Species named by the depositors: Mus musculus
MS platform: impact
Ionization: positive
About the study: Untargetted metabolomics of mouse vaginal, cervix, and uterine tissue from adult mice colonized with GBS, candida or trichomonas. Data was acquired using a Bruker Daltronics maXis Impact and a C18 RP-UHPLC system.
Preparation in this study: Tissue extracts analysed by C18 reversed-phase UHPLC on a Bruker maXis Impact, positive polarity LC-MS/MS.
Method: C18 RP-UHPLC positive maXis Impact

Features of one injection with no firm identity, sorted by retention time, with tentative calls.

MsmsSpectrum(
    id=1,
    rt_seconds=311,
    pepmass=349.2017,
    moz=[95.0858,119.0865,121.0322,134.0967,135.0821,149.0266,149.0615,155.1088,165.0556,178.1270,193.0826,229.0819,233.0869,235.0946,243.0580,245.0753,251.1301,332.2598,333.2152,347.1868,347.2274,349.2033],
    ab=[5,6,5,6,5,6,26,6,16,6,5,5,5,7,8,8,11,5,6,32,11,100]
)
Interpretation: Likely formula C20H28O5 ([M+H]+, ion C20H29O5+).

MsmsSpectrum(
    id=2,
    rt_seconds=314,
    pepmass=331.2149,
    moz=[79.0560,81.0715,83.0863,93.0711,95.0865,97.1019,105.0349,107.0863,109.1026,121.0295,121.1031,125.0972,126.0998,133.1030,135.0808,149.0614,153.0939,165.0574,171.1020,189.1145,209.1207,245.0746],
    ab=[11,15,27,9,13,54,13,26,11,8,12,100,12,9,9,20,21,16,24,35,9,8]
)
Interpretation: Fragments with one fitting formula: 133.1030 C10H13+, 125.0972 C8H13O+, 109.1026 C8H13+, 107.0863 C8H11+, 97.1019 C7H13+, 95.0865 C7H11+, 93.0711 C7H9+, 83.0863 C6H11+, 81.0715 C6H9+. No confident formula. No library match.

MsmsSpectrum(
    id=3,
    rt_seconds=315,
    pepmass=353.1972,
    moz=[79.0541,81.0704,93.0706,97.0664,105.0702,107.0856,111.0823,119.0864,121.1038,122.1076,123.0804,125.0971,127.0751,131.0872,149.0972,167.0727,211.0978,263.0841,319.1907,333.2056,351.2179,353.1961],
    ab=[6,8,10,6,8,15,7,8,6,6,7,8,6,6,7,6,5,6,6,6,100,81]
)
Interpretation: Fragments with one fitting formula: 131.0872 C10H11+, 119.0864 C9H11+, 107.0856 C8H11+, 105.0702 C8H9+, 97.0664 C6H9O+, 93.0706 C7H9+, 81.0704 C6H9+, 79.0541 C6H7+. No confident formula. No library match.

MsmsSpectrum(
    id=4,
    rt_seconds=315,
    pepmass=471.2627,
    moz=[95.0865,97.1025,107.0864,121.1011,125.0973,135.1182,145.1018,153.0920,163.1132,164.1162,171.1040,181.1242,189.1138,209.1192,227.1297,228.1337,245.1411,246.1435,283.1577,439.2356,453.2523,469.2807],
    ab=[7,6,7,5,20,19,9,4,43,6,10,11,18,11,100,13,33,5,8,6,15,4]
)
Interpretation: Likely formula C24H38O9 ([M+H]+, ion C24H39O9+).
Peaks: 453.2523: C24H37O8+ (loss of H2O); 439.2356: C23H35O8+ (loss of CH4O); 245.1411: C12H21O5+; 227.1297: C12H19O4+; 209.1192: C12H17O3+; 189.1138: C9H17O4+; 181.1242: C11H17O2+; 163.1132: C11H15O+; 153.0920: C9H13O2+; 145.1018: C11H13+; 135.1182: C10H15+; 125.0973: C8H13O+; 121.1011: C9H13+; 107.0864: C8H11+; 97.1025: C7H13+; 95.0865: C7H11+

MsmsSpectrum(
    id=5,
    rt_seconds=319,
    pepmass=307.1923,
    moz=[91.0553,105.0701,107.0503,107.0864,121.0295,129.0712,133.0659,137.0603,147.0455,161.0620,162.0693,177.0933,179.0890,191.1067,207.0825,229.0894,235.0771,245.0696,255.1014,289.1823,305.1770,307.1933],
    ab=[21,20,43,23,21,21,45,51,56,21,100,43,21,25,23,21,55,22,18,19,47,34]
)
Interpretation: Best ion formula, uncertain: C18H27O4+.
Peaks: 307.1933: precursor; 289.1823: C18H25O3+ (loss of H2O); 191.1067: C12H15O2+; 162.0693: C10H10O2+•; 147.0455: C9H7O2+; 137.0603: C8H9O2+; 133.0659: C9H9O+; 129.0712: C10H9+; 121.0295: C7H5O2+; 107.0864: C8H11+; 107.0503: C7H7O+; 105.0701: C8H9+; 91.0553: C7H7+

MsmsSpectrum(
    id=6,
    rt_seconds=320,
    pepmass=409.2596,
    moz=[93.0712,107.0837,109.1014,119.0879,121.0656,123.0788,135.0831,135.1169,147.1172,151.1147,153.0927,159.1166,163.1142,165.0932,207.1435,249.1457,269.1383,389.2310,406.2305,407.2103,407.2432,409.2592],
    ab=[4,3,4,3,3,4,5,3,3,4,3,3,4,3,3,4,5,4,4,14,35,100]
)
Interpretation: Best ion formula, uncertain: C23H37O6+.

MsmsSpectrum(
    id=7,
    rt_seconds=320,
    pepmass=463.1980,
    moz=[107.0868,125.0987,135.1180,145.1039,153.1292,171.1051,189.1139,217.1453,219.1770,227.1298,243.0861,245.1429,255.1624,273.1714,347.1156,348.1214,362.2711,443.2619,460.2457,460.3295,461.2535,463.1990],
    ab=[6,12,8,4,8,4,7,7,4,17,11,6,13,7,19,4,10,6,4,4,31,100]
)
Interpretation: Fragments with one fitting formula: 153.1292 C10H17O+, 135.1180 C10H15+, 107.0868 C8H11+. No confident formula. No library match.

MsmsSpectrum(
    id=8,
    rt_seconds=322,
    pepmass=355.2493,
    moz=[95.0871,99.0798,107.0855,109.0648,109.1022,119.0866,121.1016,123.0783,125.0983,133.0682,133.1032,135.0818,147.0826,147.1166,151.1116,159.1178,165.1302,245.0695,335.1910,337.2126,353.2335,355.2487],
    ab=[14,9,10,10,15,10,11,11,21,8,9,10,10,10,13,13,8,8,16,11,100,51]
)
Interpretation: Best ion formula, uncertain: C20H35O5+. This ion alone may not settle the call.

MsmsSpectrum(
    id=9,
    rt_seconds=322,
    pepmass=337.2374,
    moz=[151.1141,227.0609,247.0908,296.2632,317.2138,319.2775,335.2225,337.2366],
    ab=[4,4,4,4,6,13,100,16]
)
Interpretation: Ion formula C20H33O4+; adduct and structure open.

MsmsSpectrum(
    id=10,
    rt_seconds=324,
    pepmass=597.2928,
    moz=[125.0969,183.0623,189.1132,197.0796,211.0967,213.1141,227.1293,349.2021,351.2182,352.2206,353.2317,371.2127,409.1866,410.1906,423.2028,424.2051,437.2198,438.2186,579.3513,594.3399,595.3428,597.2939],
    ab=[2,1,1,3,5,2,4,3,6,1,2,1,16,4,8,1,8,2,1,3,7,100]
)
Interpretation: Best ion formula, uncertain: C28H46NaO12+.
Peaks: 597.2939: precursor; 353.2317: C18H34NaO5+; 227.1293: C12H19O4+; 213.1141: C11H17O4+; 197.0796: C8H14NaO4+; 189.1132: C9H17O4+; 125.0969: C8H13O+

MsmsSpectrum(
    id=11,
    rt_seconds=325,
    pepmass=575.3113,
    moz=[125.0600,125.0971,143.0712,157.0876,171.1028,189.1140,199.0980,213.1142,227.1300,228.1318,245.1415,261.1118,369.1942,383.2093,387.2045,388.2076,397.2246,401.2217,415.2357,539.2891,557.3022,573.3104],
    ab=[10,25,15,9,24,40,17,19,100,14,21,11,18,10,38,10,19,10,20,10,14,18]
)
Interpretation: Best ion formula, uncertain: C28H47O12+.
Peaks: 557.3022: C28H45O11+ (loss of H2O); 539.2891: C28H43O10+ (loss of 2 H2O); 415.2357: C21H35O8+; 401.2217: C20H33O8+; 397.2246: C21H33O7+; 387.2045: C19H31O8+; 383.2093: C20H31O7+; 369.1942: C19H29O7+; 261.1118: C15H17O4+; 227.1300: C12H19O4+; 213.1142: C11H17O4+; 199.0980: C10H15O4+; 189.1140: C9H17O4+; 171.1028: C9H15O3+; 157.0876: C8H13O3+; 143.0712: C7H11O3+; 125.0971: C8H13O+; 125.0600: C7H9O2+

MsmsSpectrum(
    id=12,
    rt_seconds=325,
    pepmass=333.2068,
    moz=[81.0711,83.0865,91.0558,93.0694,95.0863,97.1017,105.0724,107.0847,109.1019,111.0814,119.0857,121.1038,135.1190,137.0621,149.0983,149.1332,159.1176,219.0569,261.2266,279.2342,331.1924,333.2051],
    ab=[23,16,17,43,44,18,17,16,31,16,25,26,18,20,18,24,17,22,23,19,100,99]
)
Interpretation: Fragments with one fitting formula: 159.1176 C12H15+, 149.1332 C11H17+, 119.0857 C9H11+, 109.1019 C8H13+, 97.1017 C7H13+, 95.0863 C7H11+, 91.0558 C7H7+, 83.0865 C6H11+, 81.0711 C6H9+. No confident formula. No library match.

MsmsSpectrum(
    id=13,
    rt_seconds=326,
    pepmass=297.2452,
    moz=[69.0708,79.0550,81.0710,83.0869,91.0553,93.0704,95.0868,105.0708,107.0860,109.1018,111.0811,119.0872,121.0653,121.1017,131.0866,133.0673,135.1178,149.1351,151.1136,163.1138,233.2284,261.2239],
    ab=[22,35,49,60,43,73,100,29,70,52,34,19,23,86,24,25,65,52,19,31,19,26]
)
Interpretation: Precursor loses 2 H2O to 261.2239. Fragments with one fitting formula: 151.1136 C10H15O+, 135.1178 C10H15+, 95.0868 C7H11+, 93.0704 C7H9+, 91.0553 C7H7+, 83.0869 C6H11+, 81.0710 C6H9+, 79.0550 C6H7+, 69.0708 C5H9+. No confident formula. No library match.

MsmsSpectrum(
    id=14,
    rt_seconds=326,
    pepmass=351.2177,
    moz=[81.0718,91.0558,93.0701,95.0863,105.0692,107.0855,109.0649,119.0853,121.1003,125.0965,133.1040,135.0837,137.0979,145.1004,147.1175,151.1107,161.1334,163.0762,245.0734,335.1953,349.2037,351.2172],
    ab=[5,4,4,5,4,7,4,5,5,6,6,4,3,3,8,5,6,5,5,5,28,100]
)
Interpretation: Best ion formula, uncertain: C20H31O5+.

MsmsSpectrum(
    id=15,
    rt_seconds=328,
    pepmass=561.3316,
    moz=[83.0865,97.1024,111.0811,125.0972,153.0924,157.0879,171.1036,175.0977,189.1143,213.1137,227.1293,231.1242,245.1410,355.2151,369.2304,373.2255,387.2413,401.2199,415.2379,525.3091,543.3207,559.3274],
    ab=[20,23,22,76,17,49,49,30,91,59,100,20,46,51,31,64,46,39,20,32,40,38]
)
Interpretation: Best ion formula, uncertain: C28H49O11+.
Peaks: 543.3207: C28H47O10+ (loss of H2O); 525.3091: C28H45O9+ (loss of 2 H2O); 415.2379: C21H35O8+; 401.2199: C20H33O8+; 387.2413: C20H35O7+; 373.2255: C19H33O7+; 369.2304: C20H33O6+; 355.2151: C19H31O6+; 245.1410: C12H21O5+; 231.1242: C11H19O5+; 227.1293: C12H19O4+; 213.1137: C11H17O4+; 189.1143: C9H17O4+; 175.0977: C8H15O4+; 171.1036: C9H15O3+; 157.0879: C8H13O3+; 153.0924: C9H13O2+; 125.0972: C8H13O+; 111.0811: C7H11O+; 97.1024: C7H13+; 83.0865: C6H11+

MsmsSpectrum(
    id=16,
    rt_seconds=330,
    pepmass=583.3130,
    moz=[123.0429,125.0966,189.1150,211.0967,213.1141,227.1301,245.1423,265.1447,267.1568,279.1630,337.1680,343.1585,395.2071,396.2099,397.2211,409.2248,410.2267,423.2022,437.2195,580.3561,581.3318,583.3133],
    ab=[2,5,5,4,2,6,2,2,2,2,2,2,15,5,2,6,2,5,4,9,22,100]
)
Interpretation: Best ion formula, uncertain: C28H48NaO11+. This ion alone may not settle the call.
Peaks: 583.3133: precursor; 437.2195: C21H34NaO8+; 423.2022: C20H32NaO8+; 397.2211: C19H34NaO7+; 337.1680: C18H25O6+; 267.1568: C13H24NaO4+; 265.1447: C15H21O4+; 227.1301: C12H19O4+; 213.1141: C11H17O4+; 125.0966: C8H13O+; 123.0429: C5H8NaO2+

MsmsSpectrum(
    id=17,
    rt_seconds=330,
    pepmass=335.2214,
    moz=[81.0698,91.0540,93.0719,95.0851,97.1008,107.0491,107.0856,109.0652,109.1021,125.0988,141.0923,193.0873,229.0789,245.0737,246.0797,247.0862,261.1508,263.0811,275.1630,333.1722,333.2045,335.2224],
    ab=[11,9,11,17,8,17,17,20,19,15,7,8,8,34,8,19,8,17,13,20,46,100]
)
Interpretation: Likely formula C20H30O4 ([M+H]+, ion C20H31O4+).

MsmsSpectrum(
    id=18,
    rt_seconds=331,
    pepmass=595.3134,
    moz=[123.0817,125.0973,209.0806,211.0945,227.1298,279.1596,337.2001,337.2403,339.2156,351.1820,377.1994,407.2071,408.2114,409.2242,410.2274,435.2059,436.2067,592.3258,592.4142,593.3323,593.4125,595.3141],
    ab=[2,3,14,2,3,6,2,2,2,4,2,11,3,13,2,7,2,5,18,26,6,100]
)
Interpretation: Fragments with one fitting formula: 125.0973 C8H13O+, 123.0817 C8H11O+. No confident formula. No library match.

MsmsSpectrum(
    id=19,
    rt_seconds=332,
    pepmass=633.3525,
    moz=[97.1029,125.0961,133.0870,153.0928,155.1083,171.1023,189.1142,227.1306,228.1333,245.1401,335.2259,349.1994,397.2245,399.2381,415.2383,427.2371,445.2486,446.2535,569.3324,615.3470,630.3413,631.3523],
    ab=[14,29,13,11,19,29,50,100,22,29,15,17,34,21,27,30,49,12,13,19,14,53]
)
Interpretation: Best ion formula, uncertain: C31H53O13+.
Peaks: 569.3324: C30H49O10+ (loss of CH2O2 + H2O); 445.2486: C22H37O9+; 427.2371: C22H35O8+; 399.2381: C21H35O7+; 397.2245: C21H33O7+; 335.2259: C20H31O4+; 245.1401: C12H21O5+; 227.1306: C12H19O4+; 189.1142: C9H17O4+; 171.1023: C9H15O3+; 155.1083: C9H15O2+; 153.0928: C9H13O2+; 133.0870: C6H13O3+; 125.0961: C8H13O+

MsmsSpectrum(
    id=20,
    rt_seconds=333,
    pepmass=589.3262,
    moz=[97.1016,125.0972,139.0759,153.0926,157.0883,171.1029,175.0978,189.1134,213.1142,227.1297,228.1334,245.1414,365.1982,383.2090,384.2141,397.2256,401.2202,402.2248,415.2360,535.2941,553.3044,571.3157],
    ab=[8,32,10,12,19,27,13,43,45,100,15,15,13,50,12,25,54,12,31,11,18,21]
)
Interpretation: Best ion formula, uncertain: C29H49O12+.
Peaks: 571.3157: C29H47O11+ (loss of H2O); 553.3044: C29H45O10+ (loss of 2 H2O); 535.2941: C29H43O9+ (loss of 3 H2O); 415.2360: C21H35O8+; 401.2202: C20H33O8+; 397.2256: C21H33O7+; 383.2090: C20H31O7+; 365.1982: C20H29O6+; 245.1414: C12H21O5+; 227.1297: C12H19O4+; 213.1142: C11H17O4+; 189.1134: C9H17O4+; 175.0978: C8H15O4+; 171.1029: C9H15O3+; 153.0926: C9H13O2+; 139.0759: C8H11O2+; 125.0972: C8H13O+; 97.1016: C7H13+

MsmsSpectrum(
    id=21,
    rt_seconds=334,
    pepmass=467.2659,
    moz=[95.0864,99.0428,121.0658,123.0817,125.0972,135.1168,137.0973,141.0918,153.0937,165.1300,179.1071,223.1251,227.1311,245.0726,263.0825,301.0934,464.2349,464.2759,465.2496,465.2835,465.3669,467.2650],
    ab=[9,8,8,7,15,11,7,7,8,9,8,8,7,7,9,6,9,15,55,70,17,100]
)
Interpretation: Fragments with one fitting formula: 137.0973 C9H13O+, 125.0972 C8H13O+, 123.0817 C8H11O+, 95.0864 C7H11+. No confident formula. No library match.

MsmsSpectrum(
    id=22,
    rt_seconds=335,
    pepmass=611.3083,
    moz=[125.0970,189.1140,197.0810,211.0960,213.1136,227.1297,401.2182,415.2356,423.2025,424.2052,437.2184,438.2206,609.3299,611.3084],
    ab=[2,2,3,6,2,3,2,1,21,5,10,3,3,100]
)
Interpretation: Best ion formula, uncertain: C29H48NaO12+.
Peaks: 611.3084: precursor; 415.2356: C21H35O8+; 227.1297: C12H19O4+; 213.1136: C11H17O4+; 211.0960: C9H16NaO4+; 197.0810: C10H13O4+; 189.1140: C9H17O4+; 125.0970: C8H13O+
